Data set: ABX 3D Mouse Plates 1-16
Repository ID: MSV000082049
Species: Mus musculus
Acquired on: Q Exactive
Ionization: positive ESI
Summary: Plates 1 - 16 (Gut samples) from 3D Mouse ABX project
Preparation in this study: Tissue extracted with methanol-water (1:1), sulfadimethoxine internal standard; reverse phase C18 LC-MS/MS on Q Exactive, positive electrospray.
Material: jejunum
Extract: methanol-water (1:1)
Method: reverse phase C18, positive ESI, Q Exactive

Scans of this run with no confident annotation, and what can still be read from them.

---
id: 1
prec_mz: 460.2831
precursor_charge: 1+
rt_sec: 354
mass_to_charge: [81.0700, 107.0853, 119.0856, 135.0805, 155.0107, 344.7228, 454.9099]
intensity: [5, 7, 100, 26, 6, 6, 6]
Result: Low-mass fragments fit 135.0805 C9H11O+, 119.0856 C9H11+, 107.0853 C8H11+, 81.0700 C6H9+. Candidate ion formulas, none certain: C23H43NO6P+ 0.17.

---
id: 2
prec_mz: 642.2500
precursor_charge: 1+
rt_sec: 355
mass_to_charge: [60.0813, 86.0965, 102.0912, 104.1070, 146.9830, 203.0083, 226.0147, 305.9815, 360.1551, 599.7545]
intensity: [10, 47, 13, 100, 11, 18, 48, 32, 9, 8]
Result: Low-mass fragments fit 104.1070 C5H14NO+, 102.0912 C5H12NO+, 86.0965 C5H12N+, 60.0813 C3H10N+.

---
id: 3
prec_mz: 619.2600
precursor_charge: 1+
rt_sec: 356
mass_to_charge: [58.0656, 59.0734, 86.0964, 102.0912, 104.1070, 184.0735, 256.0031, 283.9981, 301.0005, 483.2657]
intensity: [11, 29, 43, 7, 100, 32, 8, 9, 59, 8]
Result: Low-mass fragments fit 104.1070 C5H14NO+, 102.0912 C5H12NO+, 86.0964 C5H12N+, 58.0656 C3H8N+.

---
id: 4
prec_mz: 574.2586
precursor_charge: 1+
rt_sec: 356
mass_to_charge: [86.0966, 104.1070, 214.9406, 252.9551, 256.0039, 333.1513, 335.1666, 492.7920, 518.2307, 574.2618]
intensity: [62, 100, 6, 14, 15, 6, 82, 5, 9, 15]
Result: Low-mass fragments fit 104.1070 C5H14NO+, 86.0966 C5H12N+.

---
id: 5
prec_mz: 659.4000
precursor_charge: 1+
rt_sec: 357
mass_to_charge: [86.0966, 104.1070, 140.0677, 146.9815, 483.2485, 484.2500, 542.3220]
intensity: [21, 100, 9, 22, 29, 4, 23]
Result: Low-mass fragments fit 104.1070 C5H14NO+, 86.0966 C5H12N+.

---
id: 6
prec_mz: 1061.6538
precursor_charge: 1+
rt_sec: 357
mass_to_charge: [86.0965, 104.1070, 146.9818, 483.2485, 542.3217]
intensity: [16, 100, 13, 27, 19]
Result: Ion formula probably C52H100N2NaO14P2+. Estimated probability 0.62.
Annotated peaks: 86.0965 C5H12N+; 104.1070 C5H14NO+; 146.9818 C2H5NaO4P+

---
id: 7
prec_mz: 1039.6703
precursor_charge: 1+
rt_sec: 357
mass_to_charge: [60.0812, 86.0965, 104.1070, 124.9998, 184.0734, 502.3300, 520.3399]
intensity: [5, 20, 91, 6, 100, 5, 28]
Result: Ion formula probably C52H101N2O14P2+. Class: Glycerophospholipids. Estimated probability 0.84.
Annotated peaks: 60.0812 C3H10N+; 86.0965 C5H12N+; 104.1070 C5H14NO+; 124.9998 C2H6O4P+; 184.0734 C5H15NO4P+

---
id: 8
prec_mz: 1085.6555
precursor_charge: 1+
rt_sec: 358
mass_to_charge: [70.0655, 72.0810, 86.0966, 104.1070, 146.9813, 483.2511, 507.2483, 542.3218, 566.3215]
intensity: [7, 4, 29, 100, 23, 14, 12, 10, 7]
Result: Ion formula probably C54H100N2NaO14P2+. Estimated probability 0.64.
Annotated peaks: 70.0655 C4H8N+; 72.0810 C4H10N+; 86.0966 C5H12N+; 104.1070 C5H14NO+; 146.9813 C2H5NaO4P+

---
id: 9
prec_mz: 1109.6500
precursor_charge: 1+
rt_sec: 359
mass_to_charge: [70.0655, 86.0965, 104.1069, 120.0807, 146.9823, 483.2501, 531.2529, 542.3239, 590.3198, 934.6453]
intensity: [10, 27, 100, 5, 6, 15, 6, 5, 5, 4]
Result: Ion formula probably C56H100N2NaO14P2+. Estimated probability 0.64.
Annotated peaks: 70.0655 C4H8N+; 86.0965 C5H12N+; 104.1069 C5H14NO+; 120.0807 C8H10N+; 146.9823 C2H5NaO4P+

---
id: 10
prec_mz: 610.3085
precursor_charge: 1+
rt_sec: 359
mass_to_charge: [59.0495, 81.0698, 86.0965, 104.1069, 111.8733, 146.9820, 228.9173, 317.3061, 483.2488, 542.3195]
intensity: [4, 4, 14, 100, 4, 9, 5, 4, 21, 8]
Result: Low-mass fragments fit 104.1069 C5H14NO+, 86.0965 C5H12N+.

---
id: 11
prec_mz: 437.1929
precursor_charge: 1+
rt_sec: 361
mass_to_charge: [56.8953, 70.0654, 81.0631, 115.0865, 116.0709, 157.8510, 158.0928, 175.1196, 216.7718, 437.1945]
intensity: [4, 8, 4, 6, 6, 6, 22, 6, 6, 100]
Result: Low-mass fragments fit 158.0928 C6H12N3O2+, 116.0709 C5H10NO2+, 115.0865 C5H11N2O+, 70.0654 C4H8N+. Candidate ion formulas, none certain: C22H25N6O4+ 0.19.

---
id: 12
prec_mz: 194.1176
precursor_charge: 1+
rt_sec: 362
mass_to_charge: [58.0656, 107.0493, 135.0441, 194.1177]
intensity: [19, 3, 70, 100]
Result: [M]+ of C11H16NO2; best candidate, uncertain: (4-carboxyphenyl)methyl-trimethylazanium, C[N+](C)(C)Cc1ccc(C(=O)O)cc1. Estimated probability 0.58.
Structure candidates for C11H16NO2 [M]+, most likely first: 0.58 (4-carboxyphenyl)methyl-trimethylazanium, C[N+](C)(C)Cc1ccc(C(=O)O)cc1; 0.06 (3-carboxyphenyl)methyl-trimethylazanium, C[N+](C)(C)Cc1cccc(C(=O)O)c1; 0.36 something else
Annotated peaks: 58.0656 C3H8N+; 135.0441 C8H7O2+ (C3H9N lost); 194.1177 precursor

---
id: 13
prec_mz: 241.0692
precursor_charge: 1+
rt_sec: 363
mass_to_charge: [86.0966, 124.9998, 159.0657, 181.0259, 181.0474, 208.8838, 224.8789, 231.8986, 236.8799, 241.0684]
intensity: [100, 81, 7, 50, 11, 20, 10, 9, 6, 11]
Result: Mass differences fit C2H4O2 to 181.0474. Candidate ion formulas, none certain: C5H14N4O5P+ 0.22.

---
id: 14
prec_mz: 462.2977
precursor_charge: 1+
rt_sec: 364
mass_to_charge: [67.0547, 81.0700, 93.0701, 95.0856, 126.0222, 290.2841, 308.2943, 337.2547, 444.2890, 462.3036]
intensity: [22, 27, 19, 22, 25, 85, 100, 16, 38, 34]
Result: Likely the lipid LPE O-18:3 (C23H44NO6P, [M+H]+). Estimated probability 0.82.
Annotated peaks: 67.0547 C5H7+; 81.0700 C6H9+; 93.0701 C7H9+; 95.0856 C7H11+; 290.2841 C20H36N+; 308.2943 C20H38NO+; 444.2890 C23H43NO5P+ (H2O lost); 462.3036 precursor

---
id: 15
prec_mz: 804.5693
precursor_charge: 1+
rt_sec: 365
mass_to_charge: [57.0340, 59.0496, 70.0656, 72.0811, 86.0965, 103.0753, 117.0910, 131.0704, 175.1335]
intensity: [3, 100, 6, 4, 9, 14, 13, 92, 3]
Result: Ion formula probably C39H82NO15+. Estimated probability 0.69.
Structure candidates for C39H78O15 [M+NH4]+, most likely first: 0.11 CC(O)COC(C)COC(C)COC(C)COC(C)COC(C)COC(C)COC(C)COC(C)COC(C)COC(C)COC(C)COC(C)C(=O)O (in silico); 0.06 CC(O)COC(C)COC(C)COC(C)COC(C)COC(C)COC(C)COC(C)COC(C)COC(C)COC(C)COC(C)COCCC(=O)O; 0.83 something else
Annotated peaks: 59.0496 C3H7O+; 103.0753 C5H11O2+; 117.0910 C6H13O2+; 131.0704 C6H11O3+
